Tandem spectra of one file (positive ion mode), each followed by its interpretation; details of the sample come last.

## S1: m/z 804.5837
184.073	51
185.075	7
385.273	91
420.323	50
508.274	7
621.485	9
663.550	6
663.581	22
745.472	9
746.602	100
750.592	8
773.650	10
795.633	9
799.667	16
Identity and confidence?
The ion is C47H83NO7P+. Eluted at 7.8 min.
Fragment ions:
- m/z 663.550 C41H76O4P+
- m/z 420.323 C22H47NO4P+
- m/z 184.073 C5H15NO4P+

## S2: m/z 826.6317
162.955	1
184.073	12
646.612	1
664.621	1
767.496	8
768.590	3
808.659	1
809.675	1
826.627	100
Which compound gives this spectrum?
Ion formula probably C47H89NO8P+. Eluted at 7.5 min.
Fragment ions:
- m/z 826.627 precursor
- m/z 768.590 C44H83NO7P+ (C3H6O lost)
- m/z 646.612 C42H80NO3+
- m/z 184.073 C5H15NO4P+

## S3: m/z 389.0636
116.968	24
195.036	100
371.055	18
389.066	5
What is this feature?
Possibly a dimer of the ion at 195.036. Mass differences fit H2O to 371.055. No formula scored well. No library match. Eluted at 8.2 min.

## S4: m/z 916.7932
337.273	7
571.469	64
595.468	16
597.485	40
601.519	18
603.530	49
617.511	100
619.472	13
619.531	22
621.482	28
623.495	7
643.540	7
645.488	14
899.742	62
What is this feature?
The ion is C57H106NO7+. A better scan would help confirm this. Eluted at 9.7 min.

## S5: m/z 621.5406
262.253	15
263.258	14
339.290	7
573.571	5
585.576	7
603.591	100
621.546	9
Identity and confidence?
Ion formula probably C39H73O5+. Some main peaks are unassigned, so the spectrum may be mixed. Eluted at 8.2 min.

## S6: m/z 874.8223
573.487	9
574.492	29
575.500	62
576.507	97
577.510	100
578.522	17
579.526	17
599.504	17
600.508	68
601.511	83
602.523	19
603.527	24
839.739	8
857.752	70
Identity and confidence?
Ion formula probably C56H108NO5+. Eluted at 10.3 min.

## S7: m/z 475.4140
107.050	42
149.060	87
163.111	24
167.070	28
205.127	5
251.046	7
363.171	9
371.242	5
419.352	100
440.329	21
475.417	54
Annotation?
[M+H]+ of C31H54O3; a weak lead is octadecyl 3-(3-tert-butyl-4-hydroxyphenyl)propanoate, CCCCCCCCCCCCCCCCCCOC(=O)CCc1ccc(O)c(C(C)(C)C)c1 or something close to it. Eluted at 8.2 min.
Possible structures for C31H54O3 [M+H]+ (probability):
- octadecyl 3-(3-tert-butyl-4-hydroxyphenyl)propanoate, CCCCCCCCCCCCCCCCCCOC(=O)CCc1ccc(O)c(C(C)(C)C)c1 (58%)
- tetradecyl 3-(3,5-ditert-butyl-4-hydroxyphenyl)propanoate, CCCCCCCCCCCCCCOC(=O)CCc1cc(C(C)(C)C)c(O)c(C(C)(C)C)c1 (6%)
- octadecan-2-yl 3-(3-tert-butyl-4-hydroxyphenyl)propanoate, CCCCCCCCCCCCCCCCC(C)OC(=O)CCc1ccc(O)c(C(C)(C)C)c1 (4%)
- octadecyl 3-(2-tert-butyl-4-hydroxyphenyl)propanoate, CCCCCCCCCCCCCCCCCCOC(=O)CCc1ccc(O)cc1C(C)(C)C (4%)
- something else (28%)
Fragment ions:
- m/z 475.417 precursor
- m/z 419.352 C27H47O3+ (C4H8 lost)
- m/z 167.070 C9H11O3+
- m/z 163.111 C11H15O+
- m/z 149.060 C9H9O2+
- m/z 107.050 C7H7O+

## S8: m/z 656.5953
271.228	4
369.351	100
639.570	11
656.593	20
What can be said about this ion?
Ion C43H78NO3+, likely [M+NH4]+ of C43H74O3; structure open. Class: Steroids and steroid derivatives. Eluted at 9.6 min.
Fragment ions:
- m/z 656.593 precursor
- m/z 639.570 C43H75O3+ (NH3 lost)
- m/z 369.351 C27H45+
- m/z 271.228 C16H31O3+

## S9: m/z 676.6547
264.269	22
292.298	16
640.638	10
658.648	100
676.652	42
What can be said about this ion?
Tentatively the lipid Cer 44:2;O2 (C44H85NO3, [M+H]+). Eluted at 9.0 min.
Fragment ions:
- m/z 658.648 C44H84NO2+ (H2O lost)
- m/z 640.638 C44H82NO+ (2 H2O lost)
- m/z 264.269 C18H34N+

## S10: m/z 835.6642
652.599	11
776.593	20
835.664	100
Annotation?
Likely the lipid SM 42:2;O2 (C47H93N2O6P, [M+Na]+). Eluted at 7.9 min.
Fragment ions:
- m/z 835.664 precursor
- m/z 776.593 C44H84NNaO6P+ (C3H9N lost)

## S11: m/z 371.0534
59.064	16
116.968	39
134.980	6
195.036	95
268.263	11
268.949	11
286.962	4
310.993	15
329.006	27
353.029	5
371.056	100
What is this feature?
Reads as metal adduct ion. A better scan would help confirm this. Eluted at 9.8 min.

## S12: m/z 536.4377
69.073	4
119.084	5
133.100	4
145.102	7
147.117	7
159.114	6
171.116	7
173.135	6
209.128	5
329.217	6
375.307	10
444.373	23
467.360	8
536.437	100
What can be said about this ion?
By mass alone: 147.117 C11H15+, 145.102 C11H13+. No formula scored well. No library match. Eluted at 9.7 min.

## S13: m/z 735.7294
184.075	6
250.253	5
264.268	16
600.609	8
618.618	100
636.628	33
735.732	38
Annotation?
Tentatively the lipid Cer 47:2;O2 (C47H91NO3, [M+NH4]+). Eluted at 8.8 min.
Fragment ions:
- m/z 735.732 precursor
- m/z 636.628 C41H82NO3+ (C6H13N lost)
- m/z 618.618 C41H80NO2+
- m/z 264.268 C18H34N+
- m/z 250.253 C17H32N+

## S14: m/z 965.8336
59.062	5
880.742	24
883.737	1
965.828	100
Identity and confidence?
Ion formula probably C61H109N2O6+. Another ion of the same compound would help confirm this. Eluted at 10.4 min.
Fragment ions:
- m/z 965.828 precursor
- m/z 880.742 C56H98NO6+ (C5H11N lost)

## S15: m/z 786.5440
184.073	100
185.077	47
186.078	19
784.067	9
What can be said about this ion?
Ion formula probably C42H78N2O9P+. The selected precursor is its M+1 isotope peak. Eluted at 6.6 min.

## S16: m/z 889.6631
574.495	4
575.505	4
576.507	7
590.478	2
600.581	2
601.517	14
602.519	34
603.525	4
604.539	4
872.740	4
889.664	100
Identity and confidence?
Ion formula probably C55H94KO6+. Eluted at 9.9 min.
Fragment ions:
- m/z 889.664 precursor
- m/z 602.519 C41H71K+•
- m/z 601.517 C39H69O4+
- m/z 576.507 C39H69K+•
- m/z 575.505 C37H67O4+
- m/z 574.495 C37H66O4+•

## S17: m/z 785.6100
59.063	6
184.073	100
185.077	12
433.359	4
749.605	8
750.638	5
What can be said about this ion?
Tentatively the lipid SM 39:3;O3 (C44H85N2O7P, [M+H]+). Eluted at 9.0 min.
Fragment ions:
- m/z 184.073 C5H15NO4P+

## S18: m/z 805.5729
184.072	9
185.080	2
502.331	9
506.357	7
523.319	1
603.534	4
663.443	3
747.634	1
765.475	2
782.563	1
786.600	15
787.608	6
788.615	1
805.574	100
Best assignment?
Ion formula probably C42H82N2O10P+. Another ion of the same compound would help confirm this. Eluted at 7.1 min.

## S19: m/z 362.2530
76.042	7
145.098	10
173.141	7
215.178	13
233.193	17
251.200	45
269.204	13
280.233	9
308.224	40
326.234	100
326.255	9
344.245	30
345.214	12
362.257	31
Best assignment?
Ion C18H36NO6+, likely [M+H]+ of C18H35NO6; structure open. A better scan would help confirm this. Eluted at 9.8 min.
Possible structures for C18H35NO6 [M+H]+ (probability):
- O=C(O)CNC(=O)CCCCCCCC(O)C(O)CCCCCCO (in silico) (15%)
- something else (85%)
Fragment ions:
- m/z 362.257 precursor
- m/z 344.245 C18H34NO5+ (H2O lost)
- m/z 326.234 C18H32NO4+ (2 H2O lost)
- m/z 308.224 C18H30NO3+ (3 H2O lost)
- m/z 251.200 C16H27O2+

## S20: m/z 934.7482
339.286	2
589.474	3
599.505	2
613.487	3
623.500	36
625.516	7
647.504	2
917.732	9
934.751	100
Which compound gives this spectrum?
Ion C59H100NO7+, likely [M+NH4]+ of C59H96O7; structure open. Class: Glycerolipids. Eluted at 9.6 min.
Fragment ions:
- m/z 934.751 precursor
- m/z 647.504 C43H67O4+
- m/z 625.516 C41H69O4+
- m/z 623.500 C41H67O4+
- m/z 599.505 C39H67O4+

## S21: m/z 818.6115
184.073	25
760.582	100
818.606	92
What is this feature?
Tentatively the lipid PC O-40:7 (C48H84NO7P, [M+H]+). Eluted at 6.8 min.
Fragment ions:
- m/z 818.606 precursor
- m/z 760.582 C46H81O6P+•
- m/z 184.073 C5H15NO4P+

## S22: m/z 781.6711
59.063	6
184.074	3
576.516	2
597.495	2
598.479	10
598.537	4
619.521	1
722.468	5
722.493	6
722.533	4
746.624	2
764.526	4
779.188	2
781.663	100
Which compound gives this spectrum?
Ion formula probably C46H89N2O7+. Another ion of the same compound would help confirm this. Eluted at 8.5 min.

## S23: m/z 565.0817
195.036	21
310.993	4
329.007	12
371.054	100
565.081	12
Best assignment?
Ranked ion formulas (unconfirmed): C16H27N2O16P2+, score 0.13. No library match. Eluted at 8.8 min.

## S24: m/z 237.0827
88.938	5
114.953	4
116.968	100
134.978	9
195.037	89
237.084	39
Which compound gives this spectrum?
Probably not a sample metabolite as such: calcium adduct ion, CaC8H21O3S+. Eluted at 7.8 min.

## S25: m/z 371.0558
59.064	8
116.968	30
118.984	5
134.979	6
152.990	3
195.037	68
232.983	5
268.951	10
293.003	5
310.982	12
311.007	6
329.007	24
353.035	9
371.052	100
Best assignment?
Reads as metal adduct ion. A better scan would help confirm this. Eluted at 8.0 min.

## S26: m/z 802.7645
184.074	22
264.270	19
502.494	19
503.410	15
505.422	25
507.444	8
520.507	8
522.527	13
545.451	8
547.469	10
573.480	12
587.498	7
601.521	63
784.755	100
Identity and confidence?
Ion C52H100NO4+, likely [M+H]+ of C52H99NO4; structure open. A better scan would help confirm this. Eluted at 9.7 min.
Possible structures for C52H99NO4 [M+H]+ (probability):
- CCCCCCCCC=CCCCCCCCC(=O)OCC(NC(=O)CCCCCCCCCCCCCCC)C(O)C=CCCCCCCCCCCCCC (42%)
- CCCCCCCCC=CCCCCCCCC(=O)NC(COC(=O)CCCCCCCCCCCCCCC)C(O)C=CCCCCCCCCCCCCC (13%)
- something else (45%)
Fragment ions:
- m/z 784.755 C52H98NO3+ (H2O lost)
- m/z 547.469 C35H63O4+
- m/z 522.527 C34H68NO2+
- m/z 520.507 C34H66NO2+
- m/z 507.444 C32H59O4+
- m/z 505.422 C32H57O4+
- m/z 264.270 C18H34N+
- m/z 184.074 C9H12O4+•

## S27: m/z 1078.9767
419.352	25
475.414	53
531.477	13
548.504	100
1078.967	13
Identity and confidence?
The ion is C70H128NO6+. Another ion of the same compound would help confirm this. Some main peaks are unassigned, so the spectrum may be mixed. Eluted at 8.3 min.

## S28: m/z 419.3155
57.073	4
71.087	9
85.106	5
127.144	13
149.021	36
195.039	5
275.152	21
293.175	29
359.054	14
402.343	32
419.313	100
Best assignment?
The ion is C26H43O4+. A better scan would help confirm this. Eluted at 9.8 min.

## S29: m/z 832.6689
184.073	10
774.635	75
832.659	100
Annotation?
Tentatively the lipid HexCer 42:2;O2 (C48H91NO8, [M+Na]+). Another ion of the same compound would help confirm this. Eluted at 7.9 min.

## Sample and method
Organism: Homo sapiens
This injection: material: serum; clinical group: stopped therapy within 6 months due to arthralgia; time: baseline; treatment: before aromatase inhibitor therapy; method: positive mode
Title: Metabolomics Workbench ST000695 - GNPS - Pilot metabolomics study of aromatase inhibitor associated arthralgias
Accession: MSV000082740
